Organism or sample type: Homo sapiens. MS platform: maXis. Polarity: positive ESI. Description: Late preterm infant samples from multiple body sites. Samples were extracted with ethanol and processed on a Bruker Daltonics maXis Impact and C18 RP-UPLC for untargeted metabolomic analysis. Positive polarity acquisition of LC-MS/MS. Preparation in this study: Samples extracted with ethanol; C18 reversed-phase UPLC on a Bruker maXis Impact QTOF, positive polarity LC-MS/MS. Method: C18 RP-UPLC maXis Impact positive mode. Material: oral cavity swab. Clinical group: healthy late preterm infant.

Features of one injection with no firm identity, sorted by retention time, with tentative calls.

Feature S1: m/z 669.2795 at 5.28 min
143.071 (7, C7H11O3+), 169.104 (12), 227.144 (26, C16H19O+), 287.168 (8, C18H23O3+), 337.107 (39), 338.108 (8), 353.103 (32), 353.197 (25), 353.231 (9), 369.165 (10, C20H26NaO5+), 387.172 (12), 429.196 (13, C17H33O12+), 489.214 (16, C24H34NaO9+ loss of C6H12O6), 549.237 (35), 550.234 (11), 609.258 (64), 610.263 (21), 669.280 (100, C30H46NaO15+ precursor)
Result: Tentative composition C30H46NaO15+. Confidence 0.69.

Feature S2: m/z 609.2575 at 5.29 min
143.086 (11, C11H11+), 149.057 (6, C7H10NaO2+), 157.103 (6, C12H13+), 227.144 (25), 261.112 (6), 287.167 (8, C18H23O3+), 337.108 (9, C11H22NaO10+), 387.171 (50), 388.175 (9), 429.192 (13, C22H30NaO7+ loss of C6H12O6), 489.214 (36), 490.213 (11), 549.235 (49), 550.238 (21), 607.273 (7), 607.319 (18), 607.394 (6), 609.258 (100, C28H42NaO13+ precursor)
Result: C28H42NaO13+; most likely C28H42O13 as [M+Na]+. No structure assigned. This scan alone may not settle the call. Confidence 0.89.

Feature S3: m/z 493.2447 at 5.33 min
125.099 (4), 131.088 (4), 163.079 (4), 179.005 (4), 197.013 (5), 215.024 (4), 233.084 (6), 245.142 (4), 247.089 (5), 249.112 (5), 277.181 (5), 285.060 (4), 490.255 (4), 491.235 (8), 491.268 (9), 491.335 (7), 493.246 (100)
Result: Tentative composition C24H38NaO9+. This scan alone may not settle the call.

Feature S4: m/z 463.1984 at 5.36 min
105.035 (2, C7H5O+), 149.062 (2, C9H9O2+), 151.077 (1, C9H11O2+), 233.081 (6), 245.138 (1), 261.106 (1), 271.114 (1, C11H20NaO6+ loss of C11H12O3), 279.122 (1), 347.113 (25, C16H20NaO7+ loss of C6H12O2), 348.118 (5), 415.150 (2), 461.220 (3), 461.253 (4), 463.198 (100, C22H32NaO9+ precursor)
Result: Tentative composition C22H32NaO9+. This scan alone may not settle the call. Confidence 0.74.

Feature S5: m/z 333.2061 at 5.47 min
93.071 (6, C7H9+), 105.035 (41, C7H5O+), 121.103 (4, C9H13+), 149.061 (100, C9H9O2+ loss of C11H20O2), 150.062 (14), 151.113 (5, C10H15O+ loss of C10H14O3), 331.189 (4), 333.204 (11, C20H29O4+ precursor)
Result: Tentative composition C20H29O4+. This scan alone may not settle the call. Confidence 0.83.

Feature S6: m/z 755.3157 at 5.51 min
253.160 (9, C18H21O+), 254.165 (3), 301.077 (3, C9H17O11+), 313.183 (7), 385.193 (7), 389.222 (3), 409.259 (3), 441.197 (3), 455.207 (4), 515.232 (5), 516.234 (3), 575.251 (11), 576.251 (4), 635.271 (19), 636.280 (6), 695.294 (40), 696.300 (15), 755.318 (100, C34H52NaO17+ precursor)
Result: Tentative composition C34H52NaO17+. Confidence 0.67.

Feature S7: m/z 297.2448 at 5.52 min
69.072 (14), 79.057 (27), 81.072 (30, C6H9+), 83.087 (45, C6H11+), 91.057 (16), 93.072 (42, C7H9+), 95.088 (31, C7H11+), 105.073 (30), 107.087 (41, C8H11+ loss of C10H22O3), 109.102 (39, C8H13+ loss of C10H20O3), 111.082 (19, C7H11O+ loss of C11H22O2), 121.103 (66, C9H13+ loss of C9H20O3), 127.113 (21, C8H15O+ loss of C10H18O2), 133.067 (100, C9H9O+ loss of C9H24O2), 135.119 (34, C10H15+ loss of C8H18O3), 137.097 (16, C9H13O+ loss of C9H20O2), 149.133 (39, C11H17+ loss of C7H16O3), 163.113 (29, C11H15O+ loss of C7H18O2)
Result: Tentative composition C18H33O3+. Confidence 0.75.

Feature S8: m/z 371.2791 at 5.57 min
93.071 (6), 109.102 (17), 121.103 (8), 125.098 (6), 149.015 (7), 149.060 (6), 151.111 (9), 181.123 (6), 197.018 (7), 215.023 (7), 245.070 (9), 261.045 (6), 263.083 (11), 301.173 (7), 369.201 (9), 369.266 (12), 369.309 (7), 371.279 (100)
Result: Tentative composition C21H39O5+. This scan alone may not settle the call.

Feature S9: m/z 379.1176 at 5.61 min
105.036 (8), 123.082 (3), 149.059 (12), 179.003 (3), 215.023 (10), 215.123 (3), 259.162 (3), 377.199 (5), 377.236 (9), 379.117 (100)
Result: Tentative composition C20H20NaO6+. This scan alone may not settle the call.

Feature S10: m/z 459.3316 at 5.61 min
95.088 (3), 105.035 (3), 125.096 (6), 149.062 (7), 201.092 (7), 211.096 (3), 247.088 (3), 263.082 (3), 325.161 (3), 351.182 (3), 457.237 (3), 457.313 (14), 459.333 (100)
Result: Tentative formulas, best first: C25H47O7+ 0.27.

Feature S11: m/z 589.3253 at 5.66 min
97.103 (17, C7H13+), 125.096 (39, C8H13O+), 153.093 (13, C9H13O2+), 157.086 (19, C8H13O3+), 171.103 (24, C9H15O3+), 175.098 (13, C8H15O4+), 189.113 (55, C9H17O4+), 213.113 (42, C11H17O4+), 227.129 (100, C12H19O4+), 228.132 (13), 245.137 (11, C12H21O5+), 383.209 (43, C20H31O7+), 397.222 (27, C21H33O7+ loss of C8H16O5), 401.220 (50, C20H33O8+ loss of C9H16O4), 402.220 (11), 415.235 (31, C21H35O8+ loss of C8H14O4), 553.303 (19, C29H45O10+ loss of 2 H2O), 571.315 (16, C29H47O11+ loss of H2O)
Result: Tentative composition C29H49O12+.

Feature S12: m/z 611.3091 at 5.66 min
133.087 (5, C6H13O3+), 149.063 (3), 189.115 (5), 211.096 (9), 225.112 (4), 227.130 (4, C12H19O4+), 267.154 (4), 337.100 (5), 365.136 (4), 399.082 (4), 423.201 (22), 424.206 (8), 437.220 (11), 438.209 (4), 451.237 (4, C24H35O8+ loss of C5H13NaO4), 493.238 (4), 609.327 (11), 611.310 (100, C29H48NaO12+ precursor)
Result: Tentative composition C29H48NaO12+.

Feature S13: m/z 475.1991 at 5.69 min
105.035 (13, C7H5O+), 149.028 (4), 149.061 (100, C9H9O2+), 150.065 (12), 193.087 (5, C11H13O3+), 257.100 (5, C12H17O6+), 429.339 (12), 473.305 (11)
Result: C25H31O9+; most likely C25H30O9 as [M+H]+. No structure assigned. Class: Benzene and substituted derivatives. This ion alone may not settle the call. Confidence 0.86.

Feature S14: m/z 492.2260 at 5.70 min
105.034 (15, C7H5O+), 149.060 (100, C9H9O2+), 150.063 (10), 163.075 (4, C10H11O2+), 193.085 (7, C11H13O3+), 233.079 (29, C13H13O4+), 381.096 (28), 489.287 (4)
Result: C25H34NO9+; most likely C25H30O9 as [M+NH4]+. No structure assigned. Class: Benzene and substituted derivatives. This ion alone may not settle the call. Confidence 0.85.

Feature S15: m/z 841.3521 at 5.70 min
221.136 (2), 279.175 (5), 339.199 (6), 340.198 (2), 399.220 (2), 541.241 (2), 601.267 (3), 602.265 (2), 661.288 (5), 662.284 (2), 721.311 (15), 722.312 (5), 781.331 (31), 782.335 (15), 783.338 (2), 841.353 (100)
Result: Mass differences fit C2H4O2 to 781.331, C6H12O6 to 661.288.

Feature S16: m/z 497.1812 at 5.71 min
129.054 (6), 233.079 (30), 234.083 (4), 261.111 (3), 277.070 (14), 278.073 (2), 305.101 (1), 375.143 (1), 381.096 (26, C19H18NaO7+ loss of C6H12O2), 382.102 (6), 497.182 (100, C25H30NaO9+ precursor)
Result: C25H30NaO9+; most likely C25H30O9 as [M+Na]+. No structure assigned. Class: Benzene and substituted derivatives. This scan alone may not settle the call. Confidence 0.86.

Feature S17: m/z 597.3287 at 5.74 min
125.097 (2, C8H13O+), 189.113 (3, C9H17O4+), 211.096 (6), 227.129 (6, C12H19O4+), 337.099 (2), 351.218 (3), 369.195 (3, C19H29O7+), 371.216 (3, C21H32NaO4+), 387.241 (4), 409.223 (27), 410.229 (5), 411.226 (2), 415.244 (2, C23H36NaO5+ loss of C6H14O6), 437.220 (10, C21H34NaO8+ loss of C8H16O3), 438.219 (2), 594.365 (3), 595.350 (17), 597.330 (100, C29H50NaO11+ precursor)
Result: Tentative composition C29H50NaO11+.

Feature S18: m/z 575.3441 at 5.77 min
97.103 (11, C7H13+), 125.097 (27, C8H13O+), 171.102 (13, C9H15O3+), 189.113 (32, C9H17O4+), 193.122 (13, C12H17O2+), 227.128 (55, C12H19O4+), 233.078 (14), 245.141 (23, C12H21O5+), 261.110 (72, C15H17O4+), 293.214 (9, C18H29O3+), 335.219 (15, C20H31O4+), 337.106 (100), 338.111 (21), 365.136 (42), 369.232 (13, C20H33O6+), 387.241 (14, C20H35O7+ loss of C9H16O4), 573.306 (13), 573.333 (12)
Result: Tentative composition C29H51O11+. This scan alone may not settle the call. Confidence 0.66.

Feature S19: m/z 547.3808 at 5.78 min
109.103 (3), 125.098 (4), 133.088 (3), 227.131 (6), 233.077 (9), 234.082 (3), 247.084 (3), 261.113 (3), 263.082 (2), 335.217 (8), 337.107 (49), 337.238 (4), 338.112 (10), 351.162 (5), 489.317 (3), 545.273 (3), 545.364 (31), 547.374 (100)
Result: Fragments with one fitting formula: 125.098 C8H13O+, 109.103 C8H13+.

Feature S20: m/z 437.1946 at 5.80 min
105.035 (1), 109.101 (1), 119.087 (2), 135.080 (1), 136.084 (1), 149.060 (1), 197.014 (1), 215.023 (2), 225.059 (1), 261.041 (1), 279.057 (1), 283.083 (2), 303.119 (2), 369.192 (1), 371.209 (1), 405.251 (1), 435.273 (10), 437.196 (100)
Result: Tentative composition C24H30NaO6+. This scan alone may not settle the call.

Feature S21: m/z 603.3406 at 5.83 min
97.102 (9, C7H13+), 125.097 (33, C8H13O+), 153.092 (13, C9H13O2+), 171.103 (22, C9H15O3+), 189.113 (47, C9H17O4+), 190.117 (5), 227.129 (100, C12H19O4+), 228.132 (12), 245.139 (9, C12H21O5+), 379.213 (9, C21H31O6+), 397.223 (58, C21H33O7+), 398.228 (11), 415.236 (58, C21H35O8+ loss of C9H16O4), 416.239 (15), 549.311 (6, C30H45O9+ loss of 3 H2O), 567.320 (11, C30H47O10+ loss of 2 H2O), 585.330 (16, C30H49O11+ loss of H2O), 586.334 (5)
Result: Tentative composition C30H51O12+.

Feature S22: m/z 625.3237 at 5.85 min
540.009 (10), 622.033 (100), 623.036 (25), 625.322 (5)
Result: Tentative composition C30H50NaO12+. This scan alone may not settle the call. Some main peaks are unassigned, so the spectrum may be mixed.

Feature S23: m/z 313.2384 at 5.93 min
81.071 (13, C6H9+), 83.087 (9, C6H11+), 91.056 (8, C7H7+), 95.086 (11, C7H11+), 105.034 (46, C7H5O+), 105.070 (13, C8H9+), 107.086 (12, C8H11+), 109.102 (11, C8H13+), 121.103 (9, C9H13+ loss of C9H20O4), 133.101 (12, C10H13+ loss of C8H20O4), 137.098 (13, C9H13O+ loss of C9H20O3), 147.118 (19, C11H15+ loss of C7H18O4), 149.060 (100, C9H9O2+ loss of C9H24O2), 150.064 (8), 179.144 (18, C12H19O+ loss of C6H14O3), 195.140 (10, C12H19O2+ loss of C6H14O2), 277.219 (13, C18H29O2+ loss of 2 H2O), 295.228 (17, C18H31O3+ loss of H2O)
Result: The ion is C18H33O4+. This scan alone may not settle the call. Confidence 0.96.

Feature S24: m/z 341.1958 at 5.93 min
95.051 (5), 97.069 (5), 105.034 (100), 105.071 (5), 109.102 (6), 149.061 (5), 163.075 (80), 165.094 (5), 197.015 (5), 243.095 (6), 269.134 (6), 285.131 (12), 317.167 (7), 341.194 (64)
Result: Tentative formulas, best first: C18H29O6+ 0.72. Under C18H29O6+: assigned ions: 285.131 C14H21O6+, 163.075 C10H11O2+, 149.061 C9H9O2+, 109.102 C8H13+, 105.071 C8H9+, 105.034 C7H5O+, 95.051 C6H7O+. Mass differences fit C4H8 to 285.131.

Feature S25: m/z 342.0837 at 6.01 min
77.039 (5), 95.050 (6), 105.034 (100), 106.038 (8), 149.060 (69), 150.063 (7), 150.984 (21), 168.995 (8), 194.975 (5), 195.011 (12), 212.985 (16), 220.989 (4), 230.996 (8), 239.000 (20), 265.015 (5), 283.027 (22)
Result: Likely calcium adduct ion: CaC17H19N2OCl+. Confidence 0.55.
